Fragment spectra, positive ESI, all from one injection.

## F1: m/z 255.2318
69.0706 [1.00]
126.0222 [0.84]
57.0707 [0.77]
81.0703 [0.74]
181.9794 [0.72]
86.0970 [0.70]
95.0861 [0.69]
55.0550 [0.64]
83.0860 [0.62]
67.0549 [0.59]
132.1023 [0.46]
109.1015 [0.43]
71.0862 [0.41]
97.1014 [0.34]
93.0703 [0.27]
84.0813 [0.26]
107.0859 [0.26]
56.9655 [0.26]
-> Fragments with one fitting formula: 81.0703 C6H9+, 69.0706 C5H9+, 57.0707 C4H9+. No confident formula. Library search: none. It comes off at 28 s.

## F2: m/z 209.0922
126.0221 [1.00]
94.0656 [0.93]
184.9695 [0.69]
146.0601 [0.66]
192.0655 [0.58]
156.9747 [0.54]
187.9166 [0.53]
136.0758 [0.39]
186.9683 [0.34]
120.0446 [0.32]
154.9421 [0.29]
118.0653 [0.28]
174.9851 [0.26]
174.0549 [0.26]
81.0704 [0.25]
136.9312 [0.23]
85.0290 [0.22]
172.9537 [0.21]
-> Mass differences fit NH3 to 192.0655, H2O + NH3 to 174.0549. [M+H]+ of C10H12N2O3, probably Kynurenine, Nc1ccccc1C(=O)CC(N)C(=O)O. Confidence 0.84. It comes off at 28 s.
Structure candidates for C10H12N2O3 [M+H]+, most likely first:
0.84 Kynurenine, Nc1ccccc1C(=O)CC(N)C(=O)O
0.16 other

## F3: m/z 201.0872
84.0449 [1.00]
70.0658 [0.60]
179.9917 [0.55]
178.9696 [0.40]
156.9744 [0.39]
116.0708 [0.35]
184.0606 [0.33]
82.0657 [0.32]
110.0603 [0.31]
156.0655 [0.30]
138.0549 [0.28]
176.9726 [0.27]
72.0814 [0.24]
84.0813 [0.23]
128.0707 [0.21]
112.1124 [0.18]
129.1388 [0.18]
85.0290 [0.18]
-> Mass differences fit NH3 to 184.0606, CH3NO to 156.0655. Ion formula probably C8H13N2O4+. This spectrum alone may not be enough to confirm it. Confidence 0.68. It comes off at 25 s.

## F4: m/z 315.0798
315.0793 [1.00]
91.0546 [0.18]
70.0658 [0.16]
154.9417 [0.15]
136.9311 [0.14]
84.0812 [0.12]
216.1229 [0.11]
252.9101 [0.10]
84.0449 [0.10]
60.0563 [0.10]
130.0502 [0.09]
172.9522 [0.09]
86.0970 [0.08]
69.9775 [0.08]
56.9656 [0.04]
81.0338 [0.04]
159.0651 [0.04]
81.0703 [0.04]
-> [M+Na]+ of C10H16N2O8; best candidate, uncertain: EDTA, O=C(O)CN(CCN(CC(=O)O)CC(=O)O)CC(=O)O. A better scan would help confirm this. Confidence 0.66. It comes off at 30 s.
Structure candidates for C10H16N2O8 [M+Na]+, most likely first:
0.66 EDTA, O=C(O)CN(CCN(CC(=O)O)CC(=O)O)CC(=O)O
0.34 other

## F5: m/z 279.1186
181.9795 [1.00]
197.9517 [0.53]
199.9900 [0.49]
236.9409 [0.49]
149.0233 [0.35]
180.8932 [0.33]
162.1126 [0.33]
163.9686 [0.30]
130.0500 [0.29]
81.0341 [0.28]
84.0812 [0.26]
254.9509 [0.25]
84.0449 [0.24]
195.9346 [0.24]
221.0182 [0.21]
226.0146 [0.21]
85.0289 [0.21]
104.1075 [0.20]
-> Fragments with one fitting formula: 130.0500 C5H8NO3+, 84.0812 C5H10N+, 81.0341 C5H5O+. Possible markers: 84.0812 (lysine or pipecolate immonium). No confident formula. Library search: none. It comes off at 24 s.

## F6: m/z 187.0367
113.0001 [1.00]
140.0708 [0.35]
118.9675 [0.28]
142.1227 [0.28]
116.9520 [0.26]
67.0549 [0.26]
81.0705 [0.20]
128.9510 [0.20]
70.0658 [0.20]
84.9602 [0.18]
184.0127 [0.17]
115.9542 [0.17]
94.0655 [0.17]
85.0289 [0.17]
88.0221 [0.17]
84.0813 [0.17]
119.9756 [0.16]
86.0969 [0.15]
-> Fragments with one fitting formula: 85.0289 C4H5O2+, 70.0658 C4H8N+, 67.0549 C5H7+. Possible markers: 70.0658 (proline immonium). No confident formula. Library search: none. It comes off at 25 s.

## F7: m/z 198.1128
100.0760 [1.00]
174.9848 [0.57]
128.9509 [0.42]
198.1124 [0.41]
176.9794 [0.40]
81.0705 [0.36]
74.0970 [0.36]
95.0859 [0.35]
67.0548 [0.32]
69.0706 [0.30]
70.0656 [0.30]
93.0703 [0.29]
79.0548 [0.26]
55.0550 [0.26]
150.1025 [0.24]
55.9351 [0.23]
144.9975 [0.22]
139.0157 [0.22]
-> Mass differences fit C5H7NO3 to 69.0706. Ion formula probably C10H16NO3+. A better scan would help confirm this. Confidence 0.85. It comes off at 31 s.

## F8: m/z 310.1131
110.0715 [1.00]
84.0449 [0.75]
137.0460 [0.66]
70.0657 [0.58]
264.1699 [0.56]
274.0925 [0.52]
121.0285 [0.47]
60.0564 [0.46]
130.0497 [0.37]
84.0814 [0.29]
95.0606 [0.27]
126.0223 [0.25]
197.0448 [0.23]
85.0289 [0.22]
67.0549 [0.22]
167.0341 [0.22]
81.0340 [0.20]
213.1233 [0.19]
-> Mass differences fit 2 H2O to 274.0925, C6H12O6 to 130.0497. Ion formula C11H20NO9+; adduct and structure open. Confidence 0.93. It comes off at 29 s.

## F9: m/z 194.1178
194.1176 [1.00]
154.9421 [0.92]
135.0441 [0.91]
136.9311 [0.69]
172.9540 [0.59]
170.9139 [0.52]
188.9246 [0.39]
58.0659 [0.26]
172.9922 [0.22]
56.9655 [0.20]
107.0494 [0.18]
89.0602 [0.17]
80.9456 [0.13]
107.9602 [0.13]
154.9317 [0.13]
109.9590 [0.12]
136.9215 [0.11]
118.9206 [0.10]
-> Mass differences fit C3H9N to 135.0441. Likely formula C11H15NO2 ([M+H]+, ion C11H16NO2+). Much of the strong signal is not assigned to this ion. It comes off at 30 s.

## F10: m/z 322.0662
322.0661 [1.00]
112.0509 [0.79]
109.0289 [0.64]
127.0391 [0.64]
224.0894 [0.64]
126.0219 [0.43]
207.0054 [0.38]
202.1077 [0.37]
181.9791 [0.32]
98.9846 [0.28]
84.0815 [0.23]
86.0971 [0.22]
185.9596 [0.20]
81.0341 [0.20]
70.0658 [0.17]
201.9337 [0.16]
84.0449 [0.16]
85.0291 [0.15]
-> Mass differences fit H3PO4 to 224.0894. Likely formula C9H18NO8P ([M+Na]+, ion C9H18NNaO8P+). A better scan would help confirm this. Confidence 0.79. It comes off at 25 s.
Structure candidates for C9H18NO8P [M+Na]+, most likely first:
0.30 Phosphopantothenic acid, CC(C)(COP(=O)(O)O)C(O)C(=O)NCCC(=O)O
0.04 O=C(O)C1CCCN1CC(O)C(O)COP(=O)(O)O
0.03 CC(C)(CO)C(O)C(=O)NCCC(=O)OP(=O)(O)O
0.63 other

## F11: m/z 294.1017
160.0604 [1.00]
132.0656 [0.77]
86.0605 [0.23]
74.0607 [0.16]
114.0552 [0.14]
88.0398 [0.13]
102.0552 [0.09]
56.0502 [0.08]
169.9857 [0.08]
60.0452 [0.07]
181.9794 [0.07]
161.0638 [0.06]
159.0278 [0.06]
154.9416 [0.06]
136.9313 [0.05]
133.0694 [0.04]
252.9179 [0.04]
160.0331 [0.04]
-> Fragments with one fitting formula: 132.0656 C5H10NO3+, 86.0605 C4H8NO+, 74.0607 C3H8NO+. No confident formula. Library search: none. It comes off at 24 s.

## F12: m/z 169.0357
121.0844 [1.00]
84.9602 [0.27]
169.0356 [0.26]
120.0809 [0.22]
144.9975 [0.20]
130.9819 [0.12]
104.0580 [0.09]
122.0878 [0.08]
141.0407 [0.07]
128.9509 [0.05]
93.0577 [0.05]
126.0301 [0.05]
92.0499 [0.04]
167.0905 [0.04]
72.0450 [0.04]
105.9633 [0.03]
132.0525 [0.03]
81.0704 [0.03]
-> Ion formula probably C5H5N4O3+. A better scan would help confirm this. Much of the strong signal is not assigned to this ion. It comes off at 25 s.

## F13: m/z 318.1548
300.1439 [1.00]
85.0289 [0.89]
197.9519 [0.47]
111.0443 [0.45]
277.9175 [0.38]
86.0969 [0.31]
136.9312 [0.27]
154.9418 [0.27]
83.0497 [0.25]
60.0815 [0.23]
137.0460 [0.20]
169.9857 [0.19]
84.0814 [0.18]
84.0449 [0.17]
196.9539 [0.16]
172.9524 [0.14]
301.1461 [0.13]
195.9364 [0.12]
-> Ion formula probably C14H24NO7+. Confidence 0.69. It comes off at 25 s.

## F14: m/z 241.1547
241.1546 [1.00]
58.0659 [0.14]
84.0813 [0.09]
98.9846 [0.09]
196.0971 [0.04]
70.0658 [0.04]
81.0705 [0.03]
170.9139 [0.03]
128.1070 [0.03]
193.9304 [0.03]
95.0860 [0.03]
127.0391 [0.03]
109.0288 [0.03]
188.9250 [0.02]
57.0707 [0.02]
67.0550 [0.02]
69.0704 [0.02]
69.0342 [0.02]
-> Mass differences fit C2H7N to 196.0971. Ion formula probably C12H21N2O3+. A better scan would help confirm this. Confidence 0.83. It comes off at 29 s.

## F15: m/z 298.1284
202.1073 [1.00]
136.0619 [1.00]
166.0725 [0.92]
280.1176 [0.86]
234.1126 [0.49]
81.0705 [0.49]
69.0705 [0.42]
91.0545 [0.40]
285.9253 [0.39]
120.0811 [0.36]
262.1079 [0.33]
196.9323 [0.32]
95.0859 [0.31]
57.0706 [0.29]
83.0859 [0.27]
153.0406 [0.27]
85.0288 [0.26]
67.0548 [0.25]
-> Mass differences fit 2 H2O to 262.1079, CH2O2 + H2O to 234.1126. Likely formula C14H19NO6 ([M+H]+, ion C14H20NO6+). A better scan would help confirm this. Confidence 0.90. It comes off at 31 s.
Structure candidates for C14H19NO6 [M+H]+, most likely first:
0.16 O=C(O)C(Cc1ccccc1)NCC(=O)C(O)C(O)CO
0.12 O=C(O)C(Cc1ccccc1)NCC1(O)OCC(O)C1O
0.72 other

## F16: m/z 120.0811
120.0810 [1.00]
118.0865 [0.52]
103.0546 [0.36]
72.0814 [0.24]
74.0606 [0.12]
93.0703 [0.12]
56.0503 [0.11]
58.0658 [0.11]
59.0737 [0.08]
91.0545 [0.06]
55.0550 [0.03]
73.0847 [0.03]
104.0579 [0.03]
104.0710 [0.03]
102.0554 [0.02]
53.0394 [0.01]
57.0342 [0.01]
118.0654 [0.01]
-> Mass differences fit NH3 to 103.0546, HCN to 93.0703. Ion formula C8H10N+; adduct and structure open. It comes off at 23 s.

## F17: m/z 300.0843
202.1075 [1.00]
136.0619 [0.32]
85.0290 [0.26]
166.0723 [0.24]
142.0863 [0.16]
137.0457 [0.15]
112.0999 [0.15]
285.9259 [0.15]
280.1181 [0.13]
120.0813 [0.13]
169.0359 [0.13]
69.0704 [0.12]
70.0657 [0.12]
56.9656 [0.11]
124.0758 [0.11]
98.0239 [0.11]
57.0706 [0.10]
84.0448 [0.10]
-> Mass differences fit H3PO4 to 202.1075. Fragments: 202.1075 C9H16NO4+, 85.0290 C4H5O2+. Ion formula probably C9H19NO8P+. Confidence 0.59. It comes off at 29 s.
Structure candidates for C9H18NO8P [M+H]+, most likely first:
0.44 Phosphopantothenic acid, CC(C)(COP(=O)(O)O)C(O)C(=O)NCCC(=O)O
0.56 other

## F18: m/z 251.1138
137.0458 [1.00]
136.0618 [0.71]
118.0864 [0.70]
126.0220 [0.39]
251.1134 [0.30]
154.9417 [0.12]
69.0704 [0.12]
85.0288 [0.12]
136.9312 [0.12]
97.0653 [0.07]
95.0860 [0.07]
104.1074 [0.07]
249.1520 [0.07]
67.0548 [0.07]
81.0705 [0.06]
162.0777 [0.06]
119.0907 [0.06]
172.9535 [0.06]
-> Main product ions: 137.0458 C5H5N4O+, 118.0864 C5H12NO2+, 69.0704 C5H9+. Ion formula probably C11H15N4O3+. Confidence 0.50. It comes off at 31 s.
Structure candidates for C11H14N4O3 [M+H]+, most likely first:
0.10 Aristeromycin M, CC1CC(n2cnc3c(=O)[nH]cnc32)C(O)C1O
0.03 O=c1[nH]cnc2c1ncn2C1CC(CO)C1CO
0.87 other

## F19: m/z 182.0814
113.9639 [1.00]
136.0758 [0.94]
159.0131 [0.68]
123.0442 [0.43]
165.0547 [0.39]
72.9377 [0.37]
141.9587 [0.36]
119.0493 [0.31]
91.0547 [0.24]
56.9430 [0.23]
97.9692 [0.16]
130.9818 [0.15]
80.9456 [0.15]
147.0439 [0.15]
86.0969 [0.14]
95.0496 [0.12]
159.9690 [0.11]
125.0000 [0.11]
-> Mass differences fit NH3 to 165.0547, H2O + NH3 to 147.0439, CH2O2 to 136.0758. Fragments: 136.0758 C8H10NO+, 123.0442 C7H7O2+. Ion formula C9H12NO3+; adduct and structure open. Much of the strong signal is not assigned to this ion. It comes off at 28 s.

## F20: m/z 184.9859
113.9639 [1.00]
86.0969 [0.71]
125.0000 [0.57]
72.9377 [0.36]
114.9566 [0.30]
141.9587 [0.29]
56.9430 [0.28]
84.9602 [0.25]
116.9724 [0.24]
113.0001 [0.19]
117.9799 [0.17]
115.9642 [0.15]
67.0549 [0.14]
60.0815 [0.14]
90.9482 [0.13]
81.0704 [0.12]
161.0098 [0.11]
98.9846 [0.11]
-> Reads as inorganic or metal-containing ion. A better scan would help confirm this. Confidence 0.78. It comes off at 27 s.

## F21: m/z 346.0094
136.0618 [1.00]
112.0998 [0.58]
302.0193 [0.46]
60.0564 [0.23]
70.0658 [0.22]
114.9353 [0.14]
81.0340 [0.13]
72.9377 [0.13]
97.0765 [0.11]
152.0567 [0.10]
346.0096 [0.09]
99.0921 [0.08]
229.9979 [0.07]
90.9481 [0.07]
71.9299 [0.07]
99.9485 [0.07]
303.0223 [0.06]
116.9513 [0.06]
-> Fragments with one fitting formula: 97.0765 C5H9N2+, 81.0340 C5H5O+, 70.0658 C4H8N+. Possible markers: 70.0658 (proline immonium). No confident formula. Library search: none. It comes off at 27 s.

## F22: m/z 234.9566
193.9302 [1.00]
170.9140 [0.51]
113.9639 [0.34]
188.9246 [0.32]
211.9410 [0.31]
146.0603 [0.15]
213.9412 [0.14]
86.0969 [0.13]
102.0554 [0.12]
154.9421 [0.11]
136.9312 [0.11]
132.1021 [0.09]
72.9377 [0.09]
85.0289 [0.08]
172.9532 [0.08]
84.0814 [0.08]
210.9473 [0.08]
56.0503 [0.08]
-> Reads as inorganic or metal-containing ion. Confidence 0.80. It comes off at 24 s.

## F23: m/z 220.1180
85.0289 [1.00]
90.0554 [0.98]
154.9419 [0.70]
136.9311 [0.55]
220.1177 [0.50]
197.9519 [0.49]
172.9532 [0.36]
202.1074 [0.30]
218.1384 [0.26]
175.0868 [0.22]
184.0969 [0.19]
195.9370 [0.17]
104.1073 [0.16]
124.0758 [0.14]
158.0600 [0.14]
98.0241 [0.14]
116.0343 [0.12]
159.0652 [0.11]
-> Mass differences fit H2O to 202.1074, 2 H2O to 184.0969. [M+H]+ of C9H17NO5, probably pantothenic acid, CC(C)(CO)C(O)C(=O)NCCC(=O)O. Confidence 0.84. It comes off at 24 s.
Structure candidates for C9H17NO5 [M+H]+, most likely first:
0.84 pantothenic acid, CC(C)(CO)C(O)C(=O)NCCC(=O)O
0.16 other

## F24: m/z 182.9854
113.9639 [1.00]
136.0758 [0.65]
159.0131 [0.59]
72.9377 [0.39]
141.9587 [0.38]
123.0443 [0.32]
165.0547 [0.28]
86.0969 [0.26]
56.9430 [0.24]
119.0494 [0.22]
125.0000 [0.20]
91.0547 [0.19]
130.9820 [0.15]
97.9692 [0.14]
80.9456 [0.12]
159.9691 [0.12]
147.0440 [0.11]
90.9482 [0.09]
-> Reads as inorganic or metal-containing ion. Confidence 0.80. It comes off at 29 s.

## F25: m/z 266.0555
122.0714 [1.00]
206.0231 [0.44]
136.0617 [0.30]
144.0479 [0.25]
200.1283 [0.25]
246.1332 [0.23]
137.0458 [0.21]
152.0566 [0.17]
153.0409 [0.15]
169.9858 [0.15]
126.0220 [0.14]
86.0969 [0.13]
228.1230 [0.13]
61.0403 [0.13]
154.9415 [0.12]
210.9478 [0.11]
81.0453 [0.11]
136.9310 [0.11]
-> Fragments with one fitting formula: 122.0714 C6H8N3+, 86.0969 C5H12N+, 81.0453 C4H5N2+. No confident formula. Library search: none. It comes off at 24 s.

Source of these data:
Species: Mus musculus
Instrument: Q Exactive
Study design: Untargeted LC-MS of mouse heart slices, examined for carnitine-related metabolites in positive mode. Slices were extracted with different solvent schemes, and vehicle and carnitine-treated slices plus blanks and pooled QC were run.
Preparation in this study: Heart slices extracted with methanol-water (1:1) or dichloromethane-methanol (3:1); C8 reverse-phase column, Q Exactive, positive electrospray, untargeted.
Latitude and longitude as deposited: 35.19 N, 97.44 W
Method: C8 column, positive mode, Q Exactive
Extract: methanol-water (1:1)
Material: heart slices
Project: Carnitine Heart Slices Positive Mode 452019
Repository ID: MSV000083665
